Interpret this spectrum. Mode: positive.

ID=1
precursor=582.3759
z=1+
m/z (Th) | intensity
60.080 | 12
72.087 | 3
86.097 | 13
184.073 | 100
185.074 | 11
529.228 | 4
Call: Best ion formula, uncertain: C28H57NO9P+. Class: Glycerophospholipids. Confidence 0.84. It comes off at 234 s.
Candidates, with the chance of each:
CCCCCCCCCC(=O)OCC(OC(=O)CCCCCCCCC)C(O)OP(=O)(O)OCC[N+](C)(C)C as [M]+, p=10%
CCCCCCCCCCCC(=O)CCCCCCOCC(COP(=O)([O-])OCC(C(=O)O)[N+](C)(C)C)OC as [M+H]+, p=4%
something else, p=86%
Assigned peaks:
m/z 60.080 C3H10N+
m/z 184.073 C5H15NO4P+

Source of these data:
Source: Tunicata
Acquired on: 6545 Q-TOF LC/MS
Preparation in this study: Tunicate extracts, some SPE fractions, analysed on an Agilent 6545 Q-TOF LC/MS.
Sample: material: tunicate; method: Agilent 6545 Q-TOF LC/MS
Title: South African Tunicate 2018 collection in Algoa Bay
